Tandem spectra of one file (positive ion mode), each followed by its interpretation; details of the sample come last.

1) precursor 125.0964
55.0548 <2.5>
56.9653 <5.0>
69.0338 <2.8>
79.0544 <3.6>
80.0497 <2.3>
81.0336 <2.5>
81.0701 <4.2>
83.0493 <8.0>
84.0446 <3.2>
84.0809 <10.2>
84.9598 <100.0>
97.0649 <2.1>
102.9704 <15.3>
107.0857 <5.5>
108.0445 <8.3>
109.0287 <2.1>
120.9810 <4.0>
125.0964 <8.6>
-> Low-mass fragments fit 107.0857 C8H11+, 84.0809 C5H10N+, 83.0493 C5H7O+. Retention 151 s.

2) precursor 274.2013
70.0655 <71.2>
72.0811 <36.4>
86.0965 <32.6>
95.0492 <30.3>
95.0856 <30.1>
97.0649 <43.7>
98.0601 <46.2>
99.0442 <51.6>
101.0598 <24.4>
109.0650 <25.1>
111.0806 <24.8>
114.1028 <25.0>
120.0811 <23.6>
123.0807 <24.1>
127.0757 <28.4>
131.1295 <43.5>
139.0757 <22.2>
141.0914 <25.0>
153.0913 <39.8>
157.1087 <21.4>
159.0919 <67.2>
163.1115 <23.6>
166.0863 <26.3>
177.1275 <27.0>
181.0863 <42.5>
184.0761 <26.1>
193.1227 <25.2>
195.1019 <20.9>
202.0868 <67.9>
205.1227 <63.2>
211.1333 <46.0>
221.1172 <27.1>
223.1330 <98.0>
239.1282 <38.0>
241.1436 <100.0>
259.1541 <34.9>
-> Composition C14H28NO4+; not identified further. A better scan would help confirm this. Retention 151 s.
Annotated peaks: 70.0655 C4H8N+ | 72.0811 C4H10N+ | 86.0965 C5H12N+ | 95.0492 C6H7O+ | 95.0856 C7H11+ | 97.0649 C6H9O+ | 98.0601 C5H8NO+ | 99.0442 C5H7O2+ | 101.0598 C5H9O2+ | 109.0650 C7H9O+ | 111.0806 C7H11O+ | 120.0811 C8H10N+ | 123.0807 C8H11O+ | 127.0757 C7H11O2+ | 139.0757 C8H11O2+ | 141.0914 C8H13O2+ | 163.1115 C11H15O+ | 177.1275 C12H17O+ (C2H11NO3 lost) | 193.1227 C12H17O2+ (C2H11NO2 lost) | 211.1333 C12H19O3+ (C2H9NO lost)

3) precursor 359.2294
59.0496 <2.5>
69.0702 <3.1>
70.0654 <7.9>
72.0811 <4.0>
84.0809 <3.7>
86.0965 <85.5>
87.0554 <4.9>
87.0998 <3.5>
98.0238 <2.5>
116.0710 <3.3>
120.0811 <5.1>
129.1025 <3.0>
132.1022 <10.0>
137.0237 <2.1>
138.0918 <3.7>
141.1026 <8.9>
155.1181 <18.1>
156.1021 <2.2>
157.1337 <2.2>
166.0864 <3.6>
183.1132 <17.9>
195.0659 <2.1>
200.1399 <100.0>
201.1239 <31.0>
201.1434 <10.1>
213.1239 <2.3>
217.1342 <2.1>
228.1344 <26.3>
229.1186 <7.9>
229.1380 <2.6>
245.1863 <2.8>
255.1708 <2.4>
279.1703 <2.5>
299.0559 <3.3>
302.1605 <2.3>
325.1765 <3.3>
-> Tentatively Asn-Leu-Ile, CCC(C)C(NC(=O)C(CC(C)C)NC(=O)C(N)CC(N)=O)C(=O)O or a related isomer (C16H30N4O5, [M+H]+). Retention 151 s.
Annotated peaks: 70.0654 C4H8N+ | 86.0965 C5H12N+ | 87.0554 C3H7N2O+ | 120.0811 C8H10N+ | 132.1022 C6H14NO2+ | 141.1026 C7H13N2O+ | 155.1181 C8H15N2O+ | 183.1132 C9H15N2O2+ | 200.1399 C9H18N3O2+ | 201.1239 C9H17N2O3+ | 228.1344 C10H18N3O3+ | 229.1186 C10H17N2O4+
